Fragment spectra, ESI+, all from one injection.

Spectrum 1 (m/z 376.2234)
<86.0965, 70.1> [C5H12N+] <116.0706, 100.0> [C5H10NO2+] <120.0807, 83.3> [C8H10N+] <199.1800, 1.0> <233.1649, 66.1> [C14H21N2O+]
<261.1594, 21.0> [C15H21N2O2+] <263.1387, 8.1> [C14H19N2O3+]
Annotation: Tentatively Leu-Phe-Pro, CC(C)CC(N)C(=O)NC(Cc1ccccc1)C(=O)N1CCCC1C(=O)O or a related isomer (C20H29N3O4, [M+H]+). Likely class: Carboxylic acids and derivatives. Eluted at 139 s.
Candidates for C20H29N3O4 [M+H]+, with the chance of each: Leu-Phe-Pro, CC(C)CC(N)C(=O)NC(Cc1ccccc1)C(=O)N1CCCC1C(=O)O, p=25% | Ile-Phe-Pro, CCC(C)C(N)C(=O)NC(Cc1ccccc1)C(=O)N1CCCC1C(=O)O, p=9% | Phe-Leu-Pro, CC(C)CC(NC(=O)C(N)Cc1ccccc1)C(=O)N1CCCC1C(=O)O, p=4% | Phe-Ile-Pro, CCC(C)C(NC(=O)C(N)Cc1ccccc1)C(=O)N1CCCC1C(=O)O, p=4% | something else, p=58%

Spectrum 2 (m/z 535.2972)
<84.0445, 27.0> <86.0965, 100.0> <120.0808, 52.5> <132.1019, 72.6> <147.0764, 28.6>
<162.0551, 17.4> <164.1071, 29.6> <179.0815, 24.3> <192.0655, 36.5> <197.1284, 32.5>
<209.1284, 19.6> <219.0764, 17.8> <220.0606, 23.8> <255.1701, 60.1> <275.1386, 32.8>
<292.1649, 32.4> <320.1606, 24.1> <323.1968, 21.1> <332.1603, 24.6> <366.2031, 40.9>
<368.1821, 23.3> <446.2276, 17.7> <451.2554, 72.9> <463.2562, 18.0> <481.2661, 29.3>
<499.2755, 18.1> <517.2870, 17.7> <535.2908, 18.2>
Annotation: Neutral losses: H2O to 517.2870, 2 H2O to 499.2755, 3 H2O to 481.2661. Small ions: 147.0764 C5H11N2O3+, 120.0808 C8H10N+, 86.0965 C5H12N+, 84.0445 C4H6NO+. Tentative formulas, best first: C23H43N4O10+ (score 0.31, explains 92%). Eluted at 133 s.

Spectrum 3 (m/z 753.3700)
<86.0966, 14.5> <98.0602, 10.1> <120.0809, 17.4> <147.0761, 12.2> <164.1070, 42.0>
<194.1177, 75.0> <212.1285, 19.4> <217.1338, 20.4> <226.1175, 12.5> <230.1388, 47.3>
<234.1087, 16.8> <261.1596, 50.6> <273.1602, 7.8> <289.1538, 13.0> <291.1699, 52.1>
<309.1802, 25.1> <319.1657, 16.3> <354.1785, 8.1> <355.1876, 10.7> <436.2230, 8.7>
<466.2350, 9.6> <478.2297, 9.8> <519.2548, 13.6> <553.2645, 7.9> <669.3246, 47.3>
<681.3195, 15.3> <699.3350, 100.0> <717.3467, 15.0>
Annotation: Neutral losses: 2 H2O to 717.3467. Small ions: 147.0761 C5H11N2O3+, 120.0809 C8H10N+, 86.0966 C5H12N+. Eluted at 136 s.

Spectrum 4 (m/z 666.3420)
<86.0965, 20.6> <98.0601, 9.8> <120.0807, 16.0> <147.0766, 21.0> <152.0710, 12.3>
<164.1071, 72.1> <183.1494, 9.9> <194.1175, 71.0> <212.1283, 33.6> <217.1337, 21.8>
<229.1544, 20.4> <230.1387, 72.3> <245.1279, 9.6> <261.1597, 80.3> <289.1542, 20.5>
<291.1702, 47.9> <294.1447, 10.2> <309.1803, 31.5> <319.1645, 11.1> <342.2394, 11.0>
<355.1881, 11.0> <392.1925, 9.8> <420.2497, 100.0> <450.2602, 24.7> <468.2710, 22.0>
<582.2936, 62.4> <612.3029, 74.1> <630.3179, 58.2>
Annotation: Neutral losses: C12H20O10 to 342.2394. Small ions: 152.0710 C8H10NO2+, 120.0807 C8H10N+, 86.0965 C5H12N+. Eluted at 137 s.

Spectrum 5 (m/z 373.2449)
<83.0605, 13.7> [C4H7N2+] <84.0445, 12.6> [C4H6NO+] <86.0965, 100.0> [C5H12N+] <101.0710, 6.0> [C4H9N2O+] <113.0710, 1.5>
<129.0659, 8.8> [C5H9N2O2+] <131.1179, 10.2> [C6H15N2O+] <132.1019, 48.7> [C6H14NO2+] <141.0659, 7.2> [C6H9N2O2+] <144.0657, 1.2>
<147.0762, 1.3> <152.1071, 2.0> <161.0923, 1.2> <169.1336, 3.8> <196.1445, 52.1> [C10H18N3O+]
<197.1285, 41.5> [C10H17N2O2+] <208.0970, 2.9> <214.1550, 19.6> [C10H20N3O2+] <224.1395, 18.5> [C11H18N3O2+] <225.1235, 10.8> [C11H17N2O3+]
<242.1500, 30.4> [C11H20N3O3+] <243.1339, 5.3> [C11H19N2O4+] <245.1861, 2.5> <260.1604, 2.9> <355.2343, 26.3> [C17H31N4O4+ loss of H2O]
<356.2180, 2.3> <373.2443, 2.4> [C17H33N4O5+ precursor]
Annotation: Tentatively Gln-Leu-Ile, CCC(C)C(NC(=O)C(CC(C)C)NC(=O)C(N)CCC(N)=O)C(=O)O or a related isomer (C17H32N4O5, [M+H]+). Likely class: Carboxylic acids and derivatives. Eluted at 136 s.

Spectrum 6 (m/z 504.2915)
<81.0336, 4.2> [C5H5O+] <86.0965, 9.0> [C5H12N+] <98.0964, 4.4> [C6H12N+] <138.0549, 4.1> [C7H8NO2+] <152.0706, 8.0> [C8H10NO2+]
<164.1070, 32.2> [C10H14NO+] <194.1175, 26.0> [C11H16NO2+] <196.1331, 5.8> [C11H18NO2+] <209.1284, 6.9> [C11H17N2O2+] <211.1440, 3.8>
<212.1281, 26.4> [C11H18NO3+] <229.1547, 34.3> [C11H21N2O3+] <230.1387, 94.4> [C11H20NO4+] <248.1492, 8.3> [C11H22NO5+] <261.1595, 34.7> [C15H21N2O2+]
<283.1648, 8.5> [C14H23N2O4+] <289.1541, 6.6> <291.1697, 12.4> <307.1646, 7.2> <309.1801, 22.1> [C16H25N2O4+]
<337.1759, 4.7> <342.2390, 11.3> [C17H32N3O4+] <355.1865, 8.9> [C17H27N2O6+] <420.2493, 100.0> [C22H34N3O5+ loss of CH8O4] <450.2598, 26.7> [C23H36N3O6+ loss of 3 H2O]
<468.2703, 78.5> [C23H38N3O7+ loss of 2 H2O] <486.2809, 12.8> [C23H40N3O8+ loss of H2O] <504.2907, 7.4> [C23H42N3O9+ precursor]
Annotation: Tentative composition C23H42N3O9+. Eluted at 136 s.

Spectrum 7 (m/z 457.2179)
<85.0285, 2.5> <86.0965, 6.3> [C5H12N+] <91.0541, 1.7> <96.0445, 1.6> <107.0491, 2.9>
<119.0490, 2.1> <121.0648, 14.7> [C8H9O+] <130.0863, 1.6> <132.1019, 2.2> <136.0757, 53.3> [C8H10NO+]
<149.0597, 3.2> <150.0914, 8.6> [C9H12NO+] <160.0758, 12.0> [C10H10NO+] <174.1125, 4.1> [C8H16NO3+] <178.0863, 100.0> [C10H12NO2+]
<187.0756, 2.0> <210.1126, 2.7> <214.0861, 2.7> <250.1433, 2.0> <278.1383, 4.2> [C15H20NO4+]
<280.1173, 2.4> <291.1701, 4.8> [C16H23N2O3+] <295.1646, 17.2> [C15H23N2O4+] <319.1651, 3.4> <337.1755, 44.1> [C17H25N2O5+]
<373.1759, 12.1> [C20H25N2O5+ loss of CH8O4] <403.1873, 1.6> <421.1969, 2.0>
Annotation: Likely formula C21H32N2O9 ([M+H]+, ion C21H33N2O9+). Eluted at 140 s.

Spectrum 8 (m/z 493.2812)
<84.0809, 3.5> [C5H10N+] <91.0542, 1.7> [C7H7+] <98.0965, 8.5> [C6H12N+] <100.0757, 5.5> [C5H10NO+] <110.0964, 1.3>
<112.1121, 5.5> [C7H14N+] <113.0709, 1.8> [C5H9N2O+] <119.0492, 9.6> [C8H7O+] <120.0570, 6.7> [C8H8O+•] <129.1386, 3.9> [C7H17N2+]
<145.0284, 1.1> <155.1179, 18.8> [C8H15N2O+] <169.1335, 1.6> [C9H17N2O+] <212.1758, 3.9> [C11H22N3O+] <214.1916, 5.0> [C11H24N3O+]
<229.2023, 9.8> [C11H25N4O+] <247.0749, 1.4> [C17H11O2+] <251.0702, 13.8> [C16H11O3+] <253.0859, 2.6> [C16H13O3+] <265.0857, 33.1> [C17H13O3+]
<269.0806, 2.0> <322.1438, 4.9> [C20H20NO3+] <348.1606, 1.8> [C22H22NO3+] <419.1969, 3.1> [C25H27N2O4+ loss of C3H10N2] <450.2390, 5.7> [C26H32N3O4+ loss of C2H5N]
<464.2545, 8.6> [C27H34N3O4+ loss of CH3N] <476.2549, 4.1> [C28H34N3O4+ loss of NH3] <493.2812, 100.0> [C28H37N4O4+ precursor]
Annotation: Tentatively O=C1C2c3cc(ccc3OC2c2ccc(O)cc2)C2CC(O)=NCCCN1CCCCNCCCN2 or a related isomer (C28H36N4O4, [M+H]+). Likely class: 2-arylbenzofuran flavonoids. Eluted at 131 s.
Candidates for C28H36N4O4 [M+H]+, with the chance of each: O=C1C2c3cc(ccc3OC2c2ccc(O)cc2)C2CC(O)=NCCCN1CCCCNCCCN2, p=35% | O=C1CC2NCCCNCCCCN(CCCN1)C(=O)C=Cc1ccc(O)c(c1)Oc1ccc2cc1, p=12% | O=C1CC2NCCCNCCCCN(CCCN1)C(=O)C1c3c(cccc32)OC1c1ccc(O)cc1, p=11% | O=C1CC2NCCCCNCCCN(CCCN1)C(=O)C1c3cc2ccc3OC1c1ccc(O)cc1, p=6% | something else, p=36%

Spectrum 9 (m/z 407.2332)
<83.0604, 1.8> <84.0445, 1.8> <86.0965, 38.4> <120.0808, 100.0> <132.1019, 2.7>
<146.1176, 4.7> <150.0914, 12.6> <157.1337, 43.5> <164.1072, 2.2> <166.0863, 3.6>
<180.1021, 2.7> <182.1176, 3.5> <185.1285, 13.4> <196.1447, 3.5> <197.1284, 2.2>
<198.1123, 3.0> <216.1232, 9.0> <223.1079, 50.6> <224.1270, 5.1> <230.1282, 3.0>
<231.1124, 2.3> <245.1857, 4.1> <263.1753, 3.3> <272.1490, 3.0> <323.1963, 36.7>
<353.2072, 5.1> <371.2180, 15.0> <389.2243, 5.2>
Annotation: Small ions: 120.0808 C8H10N+, 86.0965 C5H12N+. Eluted at 140 s.

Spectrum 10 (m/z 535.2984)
<84.0445, 18.2> [C4H6NO+] <86.0965, 100.0> [C5H12N+] <126.0550, 22.1> [C6H8NO2+] <128.1070, 33.5> [C7H14NO+] <130.0499, 16.7> [C5H8NO3+]
<132.1019, 43.1> [C6H14NO2+] <144.0656, 23.8> [C6H10NO3+] <147.0764, 38.3> [C5H11N2O3+] <161.0922, 39.3> [C6H13N2O3+] <164.1070, 16.8> [C10H14NO+]
<194.1176, 13.6> [C11H16NO2+] <196.1459, 17.3> <197.1284, 22.2> [C10H17N2O2+] <209.1284, 22.6> [C11H17N2O2+] <212.1279, 16.5> [C11H18NO3+]
<214.1553, 16.1> [C10H20N3O2+] <221.1286, 25.9> [C12H17N2O2+] <230.1386, 18.2> [C11H20NO4+] <239.1390, 39.6> [C12H19N2O3+] <242.1500, 15.0> [C11H20N3O3+]
<256.1653, 15.2> [C12H22N3O3+] <320.1605, 21.5> <340.1873, 19.9> [C16H26N3O5+] <355.2345, 15.8> [C17H31N4O4+] <397.2449, 17.4>
<415.2553, 13.7> <451.2554, 44.3> <481.2660, 23.3> [C23H37N4O7+ loss of 3 H2O]
Annotation: Tentative composition C23H43N4O10+. Another ion of the same compound would help confirm this. Eluted at 138 s.

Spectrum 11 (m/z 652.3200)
<81.0336, 9.9> [C5H5O+] <86.0965, 11.9> [C5H12N+] <98.0600, 11.4> [C5H8NO+] <120.0808, 20.0> [C8H10N+] <124.0757, 10.1> [C7H10NO+]
<133.0607, 9.9> [C4H9N2O3+] <152.0706, 22.7> [C8H10NO2+] <164.1071, 61.0> [C10H14NO+] <194.1176, 89.5> [C11H16NO2+] <212.1282, 41.5> [C11H18NO3+]
<217.1336, 38.7> [C13H17N2O+] <230.1387, 100.0> <245.1283, 19.4> [C14H17N2O2+] <261.1595, 73.2> [C15H21N2O2+] <280.1289, 11.9> [C13H18N3O4+]
<289.1541, 15.4> [C16H21N2O3+] <291.1698, 59.4> [C16H23N2O3+] <309.1801, 41.6> [C16H25N2O4+] <319.1648, 14.1> [C17H23N2O4+] <355.1868, 9.3> [C17H27N2O6+]
<377.1821, 16.5> <473.2394, 9.7> <490.2662, 10.0> [C24H36N5O6+] <568.2771, 78.7> <580.2766, 9.4>
<581.2601, 10.2> [C30H37N4O8+ loss of H9NO3] <598.2877, 75.1> [C30H40N5O8+ loss of 3 H2O] <616.2983, 42.4> [C30H42N5O9+ loss of 2 H2O]
Annotation: Likely formula C30H45N5O11 ([M+H]+, ion C30H46N5O11+). Eluted at 133 s.

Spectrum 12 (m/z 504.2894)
<86.0965, 25.8> [C5H12N+] <116.0706, 16.3> [C5H10NO2+] <120.0808, 9.9> [C8H10N+] <130.0499, 8.0> [C5H8NO3+] <141.1022, 5.7> [C7H13N2O+]
<147.0764, 32.9> [C5H11N2O3+] <164.1071, 24.5> [C10H14NO+] <194.1175, 11.7> [C11H16NO2+] <212.1282, 27.5> [C11H18NO3+] <227.1028, 7.3> [C10H15N2O4+]
<230.1387, 49.6> [C11H20NO4+] <233.1650, 5.5> [C14H21N2O+] <244.1291, 100.0> [C10H18N3O4+] <248.1491, 8.8> [C11H22NO5+] <277.1907, 53.9> [C16H25N2O2+]
<279.2061, 6.4> [C16H27N2O2+] <297.2164, 3.9> <305.1853, 38.5> <307.1645, 4.2> <307.2008, 11.0> [C17H27N2O3+]
<325.2118, 21.1> [C17H29N2O4+] <335.1963, 8.6> <343.2230, 7.0> [C17H31N2O5+] <353.2072, 7.3> [C18H29N2O5+] <371.2178, 3.9>
<420.2493, 29.0> [C22H34N3O5+ loss of CH8O4] <450.2600, 7.5> [C23H36N3O6+ loss of 3 H2O] <468.2702, 4.9> [C23H38N3O7+ loss of 2 H2O]
Annotation: Tentative composition C23H42N3O9+. Eluted at 131 s.

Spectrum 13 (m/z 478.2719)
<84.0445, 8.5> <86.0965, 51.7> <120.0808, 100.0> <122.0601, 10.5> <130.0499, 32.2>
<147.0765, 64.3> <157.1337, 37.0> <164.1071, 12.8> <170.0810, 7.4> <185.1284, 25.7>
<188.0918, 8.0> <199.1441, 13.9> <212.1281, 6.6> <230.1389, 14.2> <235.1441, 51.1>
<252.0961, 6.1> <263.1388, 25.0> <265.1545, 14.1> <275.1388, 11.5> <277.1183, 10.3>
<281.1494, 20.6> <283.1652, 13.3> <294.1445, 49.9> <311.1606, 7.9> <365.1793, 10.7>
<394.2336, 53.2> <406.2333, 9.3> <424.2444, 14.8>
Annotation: Small ions: 130.0499 C5H8NO3+, 120.0808 C8H10N+, 86.0965 C5H12N+, 84.0445 C4H6NO+. Eluted at 139 s.

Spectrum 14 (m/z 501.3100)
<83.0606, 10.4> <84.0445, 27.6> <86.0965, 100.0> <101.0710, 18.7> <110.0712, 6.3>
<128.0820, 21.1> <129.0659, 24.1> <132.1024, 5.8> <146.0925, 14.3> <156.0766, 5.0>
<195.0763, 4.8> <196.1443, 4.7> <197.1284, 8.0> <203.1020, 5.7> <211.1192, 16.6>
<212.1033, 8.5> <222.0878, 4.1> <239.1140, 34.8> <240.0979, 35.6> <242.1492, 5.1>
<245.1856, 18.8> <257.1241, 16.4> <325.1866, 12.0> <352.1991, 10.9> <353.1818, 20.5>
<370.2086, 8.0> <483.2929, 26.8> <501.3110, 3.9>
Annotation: Small ions: 132.1024 C6H14NO2+, 101.0710 C4H9N2O+, 86.0965 C5H12N+, 84.0445 C4H6NO+, 83.0606 C4H7N2+. Eluted at 138 s.

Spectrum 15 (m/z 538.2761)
<86.0965, 15.6> [C5H12N+] <116.0706, 31.5> [C5H10NO2+] <120.0807, 14.8> [C8H10N+] <164.1072, 27.5> [C10H14NO+] <175.0865, 5.9> [C10H11N2O+]
<194.1175, 11.1> [C11H16NO2+] <198.0913, 24.5> [C13H12NO+] <210.0914, 6.1> [C14H12NO+] <212.1281, 23.7> [C11H18NO3+] <228.1018, 10.0> [C14H14NO2+]
<230.1387, 37.8> [C11H20NO4+] <233.1649, 8.6> [C14H21N2O+] <246.1124, 14.7> [C14H16NO3+] <248.1494, 7.0> [C11H22NO5+] <261.1602, 6.8> [C15H21N2O2+]
<264.1227, 32.7> [C14H18NO4+] <311.1747, 100.0> [C19H23N2O2+] <313.1901, 11.0> [C19H25N2O2+] <339.1705, 70.4> <341.1860, 19.7> [C20H25N2O3+]
<351.1705, 6.5> <359.1968, 34.2> [C20H27N2O4+] <369.1812, 17.9> <377.2072, 10.8> [C20H29N2O5+] <386.2079, 6.1> [C21H28N3O4+]
<387.1917, 11.8> [C21H27N2O5+] <454.2339, 49.1> [C25H32N3O5+ loss of CH8O4] <484.2442, 15.4> [C26H34N3O6+ loss of 3 H2O]
Annotation: Likely formula C26H39N3O9 ([M+H]+, ion C26H40N3O9+). Eluted at 139 s.
Candidates for C26H39N3O9 [M+H]+, with the chance of each: CC(C)CC(NCC(=O)C(O)C(O)C(O)CO)C(=O)NC(Cc1ccccc1)C(=O)N1CCCC1C(=O)O (in silico), p=10% | something else, p=90%

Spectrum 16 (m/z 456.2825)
<83.0604, 10.3> [C4H7N2+] <84.0445, 13.0> [C4H6NO+] <86.0965, 27.1> [C5H12N+] <101.0709, 7.9> [C4H9N2O+] <116.0707, 100.0> [C5H10NO2+]
<129.0659, 30.2> [C5H9N2O2+] <169.1338, 12.5> [C9H17N2O+] <182.1292, 5.5> [C9H16N3O+] <183.1130, 7.9> [C9H15N2O2+] <183.1490, 3.1>
<187.1078, 7.1> [C8H15N2O3+] <196.1445, 68.9> [C10H18N3O+] <197.1286, 54.2> [C10H17N2O2+] <200.1396, 8.6> [C9H18N3O2+] <210.1245, 3.9>
<214.1551, 95.3> [C10H20N3O2+] <215.1395, 30.2> [C10H19N2O3+] <224.1396, 50.1> [C11H18N3O2+] <225.1237, 12.5> [C11H17N2O3+] <228.1346, 7.1> [C10H18N3O3+]
<229.1548, 20.8> [C11H21N2O3+] <242.1499, 69.1> [C11H20N3O3+] <296.1967, 8.5> [C15H26N3O3+] <323.2077, 41.9> [C16H27N4O3+] <324.1915, 13.1> [C16H26N3O4+]
<341.2187, 46.1> [C16H29N4O4+] <438.2730, 18.7> [C21H36N5O5+ loss of H2O] <456.2825, 4.3> [C21H38N5O6+ precursor]
Annotation: Tentatively Gln-Leu-Val-Pro, CC(C)CC(NC(=O)C(N)CCC(N)=O)C(=O)NC(C(=O)N1CCCC1C(=O)O)C(C)C or a related isomer (C21H37N5O6, [M+H]+). Likely class: Carboxylic acids and derivatives. Eluted at 129 s.
Candidates for C21H37N5O6 [M+H]+, with the chance of each: Gln-Leu-Val-Pro, CC(C)CC(NC(=O)C(N)CCC(N)=O)C(=O)NC(C(=O)N1CCCC1C(=O)O)C(C)C, p=26% | CCC(C)C(NC(=O)C(N)CCC(N)=O)C(=O)NC(C(=O)N1CCCC1C(=O)O)C(C)C (in silico), p=3% | something else, p=71%

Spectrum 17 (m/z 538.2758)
<86.0965, 16.8> [C5H12N+] <116.0706, 34.7> [C5H10NO2+] <120.0808, 13.1> [C8H10N+] <141.1022, 10.3> [C7H13N2O+] <164.1071, 34.0> [C10H14NO+]
<194.1177, 15.9> [C11H16NO2+] <196.1332, 11.5> [C11H18NO2+] <198.0914, 23.0> [C13H12NO+] <210.0915, 13.3> [C14H12NO+] <212.1281, 18.3> [C11H18NO3+]
<228.1022, 11.3> [C14H14NO2+] <230.1388, 76.6> [C11H20NO4+] <233.1649, 9.8> [C14H21N2O+] <246.1124, 25.3> [C14H16NO3+] <248.1492, 15.3> [C11H22NO5+]
<261.1595, 8.5> [C15H21N2O2+] <264.1227, 14.3> [C14H18NO4+] <311.1748, 100.0> [C19H23N2O2+] <313.1903, 19.1> [C19H25N2O2+] <339.1705, 76.1>
<341.1492, 10.7> [C16H23NO7+•] <341.1867, 20.8> [C20H25N2O3+] <359.1968, 39.7> [C20H27N2O4+] <369.1812, 20.7> <377.2071, 12.3> [C20H29N2O5+]
<387.1916, 12.7> [C21H27N2O5+] <454.2338, 59.9> [C25H32N3O5+ loss of CH8O4] <484.2444, 16.4> [C26H34N3O6+ loss of 3 H2O]
Annotation: Likely formula C26H39N3O9 ([M+H]+, ion C26H40N3O9+). Eluted at 132 s.
Candidates for C26H39N3O9 [M+H]+, with the chance of each: CC(C)CC(NCC(=O)C(O)C(O)C(O)CO)C(=O)NC(Cc1ccccc1)C(=O)N1CCCC1C(=O)O (in silico), p=10% | something else, p=90%

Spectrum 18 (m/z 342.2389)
<86.0965, 91.7> [C5H12N+] <116.0706, 100.0> [C5H10NO2+] <199.1805, 50.5> [C11H23N2O+] <227.1755, 18.0> [C12H23N2O2+] <229.1550, 3.7>
Annotation: Tentatively Ile-Ile-Pro, CCC(C)C(N)C(=O)NC(C(=O)N1CCCC1C(=O)O)C(C)CC or a related isomer (C17H31N3O4, [M+H]+). Likely class: Carboxylic acids and derivatives. Eluted at 130 s.
Candidates for C17H31N3O4 [M+H]+, with the chance of each: Ile-Ile-Pro, CCC(C)C(N)C(=O)NC(C(=O)N1CCCC1C(=O)O)C(C)CC, p=25% | Ile-Leu-Pro, CCC(C)C(N)C(=O)NC(CC(C)C)C(=O)N1CCCC1C(=O)O, p=8% | Leu-Ile-Pro, CCC(C)C(NC(=O)C(N)CC(C)C)C(=O)N1CCCC1C(=O)O, p=5% | Leu-Leu-Pro, CC(C)CC(N)C(=O)NC(CC(C)C)C(=O)N1CCCC1C(=O)O, p=5% | something else, p=57%

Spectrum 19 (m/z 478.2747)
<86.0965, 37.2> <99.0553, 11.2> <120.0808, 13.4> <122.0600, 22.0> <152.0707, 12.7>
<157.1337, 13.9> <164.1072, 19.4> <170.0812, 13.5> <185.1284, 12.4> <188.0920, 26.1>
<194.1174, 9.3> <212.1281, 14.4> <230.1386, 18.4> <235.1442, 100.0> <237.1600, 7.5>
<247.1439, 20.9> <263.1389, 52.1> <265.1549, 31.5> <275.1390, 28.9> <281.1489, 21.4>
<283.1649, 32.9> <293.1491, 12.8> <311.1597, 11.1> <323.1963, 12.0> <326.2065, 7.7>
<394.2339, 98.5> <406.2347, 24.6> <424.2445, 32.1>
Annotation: Neutral losses: 3 H2O to 424.2445. Small ions: 120.0808 C8H10N+, 99.0553 C4H7N2O+, 86.0965 C5H12N+. Eluted at 136 s.

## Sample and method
Organism or sample type: Zea mays, Bacillus subtilis
MS platform: Q-Exactive
Preparation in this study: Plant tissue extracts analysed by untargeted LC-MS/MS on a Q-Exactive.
Sample: time: time point T1; material: seed
Study: Corn Time Laps II
MassIVE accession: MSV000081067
